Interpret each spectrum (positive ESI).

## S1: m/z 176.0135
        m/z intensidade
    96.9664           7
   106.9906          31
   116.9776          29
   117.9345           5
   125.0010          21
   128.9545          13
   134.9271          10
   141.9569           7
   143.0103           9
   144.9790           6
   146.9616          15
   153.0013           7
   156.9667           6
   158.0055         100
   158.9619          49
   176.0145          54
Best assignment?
Likely iron adduct ion: FeC5H12O3+. This scan alone may not settle the call. Elutes at 1.6 min.

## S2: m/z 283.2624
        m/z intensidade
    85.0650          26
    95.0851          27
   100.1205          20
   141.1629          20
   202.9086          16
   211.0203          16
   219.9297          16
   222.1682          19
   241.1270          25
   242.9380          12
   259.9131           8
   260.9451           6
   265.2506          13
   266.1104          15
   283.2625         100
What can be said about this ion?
Tentative composition C18H35O2+. Elutes at 1.6 min.

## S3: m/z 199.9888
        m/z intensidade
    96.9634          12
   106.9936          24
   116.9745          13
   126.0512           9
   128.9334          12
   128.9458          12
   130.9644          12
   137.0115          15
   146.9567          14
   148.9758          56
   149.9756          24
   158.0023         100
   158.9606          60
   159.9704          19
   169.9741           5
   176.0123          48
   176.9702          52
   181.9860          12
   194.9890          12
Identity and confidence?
Reads as inorganic or metal-containing ion. This scan alone may not settle the call. Elutes at 1.6 min.

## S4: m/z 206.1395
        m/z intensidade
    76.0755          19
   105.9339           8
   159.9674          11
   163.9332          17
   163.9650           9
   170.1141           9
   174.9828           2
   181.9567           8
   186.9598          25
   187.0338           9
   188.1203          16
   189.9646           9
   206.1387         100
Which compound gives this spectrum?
Ion formula C9H20NO4+; adduct and structure open. This scan alone may not settle the call. Elutes at 1.6 min.

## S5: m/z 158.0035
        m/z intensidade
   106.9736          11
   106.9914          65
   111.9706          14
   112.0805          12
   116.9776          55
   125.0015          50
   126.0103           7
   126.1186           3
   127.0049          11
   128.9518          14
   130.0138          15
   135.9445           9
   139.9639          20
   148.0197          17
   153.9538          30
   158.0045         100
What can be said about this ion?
Reads as inorganic or metal-containing ion. This scan alone may not settle the call. Elutes at 1.5 min.

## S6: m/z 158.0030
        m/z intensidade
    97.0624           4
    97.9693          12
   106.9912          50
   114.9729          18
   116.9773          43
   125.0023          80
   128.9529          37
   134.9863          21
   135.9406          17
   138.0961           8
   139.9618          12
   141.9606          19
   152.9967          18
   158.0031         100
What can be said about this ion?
Reads as inorganic or metal-containing ion. This scan alone may not settle the call. Elutes at 1.6 min.

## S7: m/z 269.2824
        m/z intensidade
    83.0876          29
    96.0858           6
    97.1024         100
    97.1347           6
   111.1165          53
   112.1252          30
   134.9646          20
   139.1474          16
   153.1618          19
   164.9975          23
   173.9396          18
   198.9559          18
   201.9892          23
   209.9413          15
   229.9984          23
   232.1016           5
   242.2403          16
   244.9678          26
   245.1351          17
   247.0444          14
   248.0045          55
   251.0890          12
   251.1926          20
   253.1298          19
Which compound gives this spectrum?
By mass alone: 139.1474 C10H19+, 111.1165 C8H15+. No formula scored well. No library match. Elutes at 1.8 min.

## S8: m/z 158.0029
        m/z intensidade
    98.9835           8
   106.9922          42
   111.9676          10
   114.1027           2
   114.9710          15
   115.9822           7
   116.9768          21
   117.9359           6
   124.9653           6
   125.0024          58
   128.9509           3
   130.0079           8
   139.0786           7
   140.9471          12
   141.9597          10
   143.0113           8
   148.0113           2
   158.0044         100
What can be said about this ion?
Reads as inorganic or metal-containing ion. This scan alone may not settle the call. Elutes at 1.6 min.

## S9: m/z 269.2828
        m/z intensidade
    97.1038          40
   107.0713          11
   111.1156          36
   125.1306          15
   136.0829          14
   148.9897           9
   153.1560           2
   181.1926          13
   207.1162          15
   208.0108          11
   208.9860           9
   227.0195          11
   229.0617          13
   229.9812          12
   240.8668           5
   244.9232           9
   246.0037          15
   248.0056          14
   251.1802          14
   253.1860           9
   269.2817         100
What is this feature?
Tentative composition C18H37O+. This scan alone may not settle the call. Much of the strong signal is not assigned to this ion. Elutes at 1.7 min.

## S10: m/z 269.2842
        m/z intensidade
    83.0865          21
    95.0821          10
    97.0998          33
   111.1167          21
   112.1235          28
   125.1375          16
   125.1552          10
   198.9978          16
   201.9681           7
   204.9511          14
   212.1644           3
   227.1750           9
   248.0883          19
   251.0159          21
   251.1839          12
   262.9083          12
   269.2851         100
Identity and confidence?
Ion formula C18H37O+; adduct and structure open. Elutes at 1.6 min.

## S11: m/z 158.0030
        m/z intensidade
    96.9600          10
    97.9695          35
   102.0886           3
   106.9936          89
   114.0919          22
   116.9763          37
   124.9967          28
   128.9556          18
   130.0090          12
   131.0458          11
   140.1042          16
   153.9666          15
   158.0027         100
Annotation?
Neutral losses: CO to 130.0090. No formula scored well. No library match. Elutes at 1.8 min.

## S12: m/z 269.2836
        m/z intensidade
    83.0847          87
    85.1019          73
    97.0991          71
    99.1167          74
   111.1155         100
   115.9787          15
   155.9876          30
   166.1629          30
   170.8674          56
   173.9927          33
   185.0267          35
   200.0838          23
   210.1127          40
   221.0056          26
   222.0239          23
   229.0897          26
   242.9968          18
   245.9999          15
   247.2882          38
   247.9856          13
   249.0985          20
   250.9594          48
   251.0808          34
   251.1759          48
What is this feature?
By mass alone: 99.1167 C7H15+, 85.1019 C6H13+, 83.0847 C6H11+. No formula scored well. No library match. Elutes at 1.5 min.

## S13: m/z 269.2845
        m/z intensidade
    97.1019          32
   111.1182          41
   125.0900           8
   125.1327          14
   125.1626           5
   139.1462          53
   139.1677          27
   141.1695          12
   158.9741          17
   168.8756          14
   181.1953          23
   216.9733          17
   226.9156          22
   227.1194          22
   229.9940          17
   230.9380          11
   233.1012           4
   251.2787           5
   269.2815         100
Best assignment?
By mass alone: 125.1327 C9H17+, 97.1019 C7H13+. No formula scored well. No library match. Elutes at 1.6 min.

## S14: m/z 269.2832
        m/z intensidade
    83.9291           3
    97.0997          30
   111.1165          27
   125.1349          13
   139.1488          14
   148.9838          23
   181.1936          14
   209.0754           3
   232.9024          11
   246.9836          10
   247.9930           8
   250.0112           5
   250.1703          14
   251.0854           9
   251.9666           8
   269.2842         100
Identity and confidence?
C18H37O+; most likely C18H36O as [M+H]+. No structure assigned. Elutes at 1.7 min.

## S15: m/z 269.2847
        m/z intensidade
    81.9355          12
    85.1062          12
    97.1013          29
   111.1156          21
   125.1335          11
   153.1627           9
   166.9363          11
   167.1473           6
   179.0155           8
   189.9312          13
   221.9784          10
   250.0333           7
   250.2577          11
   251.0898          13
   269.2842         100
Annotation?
Tentatively the lipid FOH 18:1 (C18H36O, [M+H]+). Elutes at 1.8 min.

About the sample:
Source: Homo sapiens
Mass spectrometer: maXis
Extract: methanol-water (4:1)
Method: C18 reverse phase, ESI positive, maXis
Material: saliva
Project: Children Saliva
Keywords: Saliva Childhood Caries Health
